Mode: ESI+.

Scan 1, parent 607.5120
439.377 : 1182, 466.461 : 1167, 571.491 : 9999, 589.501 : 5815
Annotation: Ion formula C37H68NO5+; adduct and structure open. The selected precursor is its M+1 isotope peak.

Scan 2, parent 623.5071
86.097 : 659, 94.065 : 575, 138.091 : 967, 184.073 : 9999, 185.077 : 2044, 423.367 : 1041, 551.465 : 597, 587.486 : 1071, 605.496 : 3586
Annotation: Losses from the precursor: H2O to 605.496, 2 H2O to 587.486. Fragments with one fitting formula: 138.091 C8H12NO+, 94.065 C6H8N+, 86.097 C5H12N+.

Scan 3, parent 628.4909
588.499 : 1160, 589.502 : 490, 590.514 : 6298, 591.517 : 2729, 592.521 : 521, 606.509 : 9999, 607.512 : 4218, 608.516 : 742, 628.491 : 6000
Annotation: Ion formula C37H67NNaO5+; adduct and structure open. Another ion of the same compound would help confirm this. Some main peaks are unassigned, so the spectrum may be mixed.

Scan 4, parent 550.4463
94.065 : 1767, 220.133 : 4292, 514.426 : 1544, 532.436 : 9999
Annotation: C33H60NO5+; most likely C33H59NO5 as [M+H]+. No structure assigned.
Candidates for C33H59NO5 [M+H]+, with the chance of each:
CCCCCCCC(O)CCCCCCC(C(=O)O)C(O)CCC1(O)CCCC1CC1=NC=C(CCCC)C1 (in silico) (0.08)
CCCCCCCC(O)CCCCCCC(C(=O)O)C(O)CCC1(O)CCC(CC2=C(CCCC)CN=C2)C1 (in silico) (0.03)
other (0.89)
Peaks:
532.436: C33H58NO4+ (loss of H2O)
514.426: C33H56NO3+ (loss of 2 H2O)
220.133: C13H18NO2+
94.065: C6H8N+

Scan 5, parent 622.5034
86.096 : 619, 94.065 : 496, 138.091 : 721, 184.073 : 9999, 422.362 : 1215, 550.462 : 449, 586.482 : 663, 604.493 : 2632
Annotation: Losses from the precursor: H2O to 604.493. Fragments with one fitting formula: 138.091 C8H12NO+, 86.096 C5H12N+.

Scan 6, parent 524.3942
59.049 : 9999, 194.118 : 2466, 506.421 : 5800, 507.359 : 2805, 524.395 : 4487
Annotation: Ion formula probably C30H54NO6+. This scan alone may not settle the call.
Peaks:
524.395: precursor
194.118: C11H16NO2+
59.049: C3H7O+

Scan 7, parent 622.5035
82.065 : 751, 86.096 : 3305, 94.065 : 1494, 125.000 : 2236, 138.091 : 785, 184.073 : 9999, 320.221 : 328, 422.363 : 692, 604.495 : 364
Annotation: Fragments with one fitting formula: 138.091 C8H12NO+, 94.065 C6H8N+, 86.096 C5H12N+, 82.065 C5H8N+.

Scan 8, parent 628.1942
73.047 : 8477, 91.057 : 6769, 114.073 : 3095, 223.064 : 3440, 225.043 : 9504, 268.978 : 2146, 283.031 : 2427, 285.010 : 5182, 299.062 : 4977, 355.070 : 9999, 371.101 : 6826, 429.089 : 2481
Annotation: Reads as siloxane background ion.

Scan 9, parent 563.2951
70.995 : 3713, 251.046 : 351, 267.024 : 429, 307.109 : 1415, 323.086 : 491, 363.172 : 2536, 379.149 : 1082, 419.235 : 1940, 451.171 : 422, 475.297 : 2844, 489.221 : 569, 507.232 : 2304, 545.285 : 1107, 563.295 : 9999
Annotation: Losses from the precursor: H2O to 545.285, C4H8 to 507.232.

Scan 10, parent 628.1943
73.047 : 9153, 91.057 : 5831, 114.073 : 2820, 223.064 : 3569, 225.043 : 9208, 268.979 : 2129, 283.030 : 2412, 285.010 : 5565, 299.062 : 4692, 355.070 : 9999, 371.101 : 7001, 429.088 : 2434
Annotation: Reads as siloxane background ion.

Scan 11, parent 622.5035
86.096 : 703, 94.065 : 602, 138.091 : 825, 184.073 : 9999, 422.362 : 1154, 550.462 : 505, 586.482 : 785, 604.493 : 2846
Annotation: Losses from the precursor: H2O to 604.493. Fragments with one fitting formula: 138.091 C8H12NO+, 94.065 C6H8N+, 86.096 C5H12N+.

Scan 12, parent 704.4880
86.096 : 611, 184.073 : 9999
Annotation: Ion formula probably C37H71NO9P+. This scan alone may not settle the call.
Peaks:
184.073: C5H15NO4P+
86.096: C5H12N+

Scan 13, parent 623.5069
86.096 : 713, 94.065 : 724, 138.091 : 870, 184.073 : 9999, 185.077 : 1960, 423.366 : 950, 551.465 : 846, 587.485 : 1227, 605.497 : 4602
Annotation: Ranked ion formulas (unconfirmed): C38H71O4S+ (score 0.68, explains 67%). The first would be C38H70O4S as [M+H]+. If C38H71O4S+: fragments: 605.497 C38H69O3S+, 587.485 C38H67O2S+, 551.465 C38H63S+, 423.366 C27H51OS+. Losses from the precursor: H2O to 605.497.

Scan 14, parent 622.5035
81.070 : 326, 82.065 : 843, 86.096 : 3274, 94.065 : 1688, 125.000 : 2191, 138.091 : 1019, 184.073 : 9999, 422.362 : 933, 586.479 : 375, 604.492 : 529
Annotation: Fragments with one fitting formula: 138.091 C8H12NO+, 94.065 C6H8N+, 86.096 C5H12N+, 82.065 C5H8N+.

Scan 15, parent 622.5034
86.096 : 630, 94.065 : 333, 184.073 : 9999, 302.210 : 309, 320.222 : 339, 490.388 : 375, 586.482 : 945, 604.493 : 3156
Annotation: Losses from the precursor: H2O to 604.493. Fragments with one fitting formula: 86.096 C5H12N+.

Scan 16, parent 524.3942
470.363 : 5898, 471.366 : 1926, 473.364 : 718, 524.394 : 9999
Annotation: C30H54NO6+; most likely C30H53NO6 as [M+H]+. No structure assigned.
Peaks:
524.394: precursor
470.363: C30H48NO3+ (loss of 3 H2O)

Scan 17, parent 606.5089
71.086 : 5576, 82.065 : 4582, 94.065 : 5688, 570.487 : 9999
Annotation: C37H68NO5+; most likely C37H67NO5 as [M+H]+. No structure assigned. This scan alone may not settle the call.
Peaks:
570.487: C37H64NO3+ (loss of 2 H2O)
94.065: C6H8N+
82.065: C5H8N+
71.086: C5H11+

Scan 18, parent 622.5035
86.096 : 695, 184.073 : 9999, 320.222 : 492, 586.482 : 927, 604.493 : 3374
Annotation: Losses from the precursor: H2O to 604.493. Fragments with one fitting formula: 86.096 C5H12N+.

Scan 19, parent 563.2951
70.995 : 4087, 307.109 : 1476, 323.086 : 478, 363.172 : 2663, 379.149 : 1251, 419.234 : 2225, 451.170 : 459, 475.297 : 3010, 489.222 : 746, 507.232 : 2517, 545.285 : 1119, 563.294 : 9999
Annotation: Losses from the precursor: H2O to 545.285, C4H8 to 507.232.

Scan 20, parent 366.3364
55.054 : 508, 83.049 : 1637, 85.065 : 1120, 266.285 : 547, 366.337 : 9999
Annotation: Ion formula probably C23H44NO2+.
Peaks:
366.337: precursor
266.285: C18H36N+
85.065: C5H9O+
83.049: C5H7O+
55.054: C4H7+

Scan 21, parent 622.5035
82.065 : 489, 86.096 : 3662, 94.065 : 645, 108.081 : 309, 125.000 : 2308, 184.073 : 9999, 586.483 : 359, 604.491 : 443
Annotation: Fragments with one fitting formula: 94.065 C6H8N+, 86.096 C5H12N+.

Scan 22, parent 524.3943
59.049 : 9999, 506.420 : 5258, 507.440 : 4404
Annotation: Ion formula probably C30H54NO6+. This scan alone may not settle the call.
Peaks:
59.049: C3H7O+

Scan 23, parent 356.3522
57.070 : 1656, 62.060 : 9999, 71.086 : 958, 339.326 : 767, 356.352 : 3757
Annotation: Likely Arachidoyl Ethanolamide, CCCCCCCCCCCCCCCCCCCC(=O)NCCO or a close isomer (C22H45NO2, [M+H]+). Likely class: Organonitrogen compounds.
Candidates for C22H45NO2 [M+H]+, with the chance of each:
Arachidoyl Ethanolamide, CCCCCCCCCCCCCCCCCCCC(=O)NCCO (0.79)
N-(2-hydroxyethyl)-3,7,11,15-tetramethylhexadecanamide, CC(C)CCCC(C)CCCC(C)CCCC(C)CC(=O)NCCO (0.06)
other (0.15)
Peaks:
356.352: precursor
339.326: C22H43O2+ (loss of NH3)
71.086: C5H11+
62.060: C2H8NO+
57.070: C4H9+

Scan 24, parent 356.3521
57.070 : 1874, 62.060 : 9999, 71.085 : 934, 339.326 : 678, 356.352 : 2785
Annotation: Likely Arachidoyl Ethanolamide, CCCCCCCCCCCCCCCCCCCC(=O)NCCO or a close isomer (C22H45NO2, [M+H]+). Likely class: Organonitrogen compounds.
Candidates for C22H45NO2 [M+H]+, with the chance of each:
Arachidoyl Ethanolamide, CCCCCCCCCCCCCCCCCCCC(=O)NCCO (0.79)
N-(2-hydroxyethyl)-3,7,11,15-tetramethylhexadecanamide, CC(C)CCCC(C)CCCC(C)CCCC(C)CC(=O)NCCO (0.06)
other (0.15)
Peaks:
356.352: precursor
339.326: C22H43O2+ (loss of NH3)
71.085: C5H11+
62.060: C2H8NO+
57.070: C4H9+

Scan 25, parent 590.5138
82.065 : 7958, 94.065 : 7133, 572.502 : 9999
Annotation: C37H68NO4+; most likely C37H67NO4 as [M+H]+. No structure assigned. This scan alone may not settle the call.
Peaks:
94.065: C6H8N+
82.065: C5H8N+
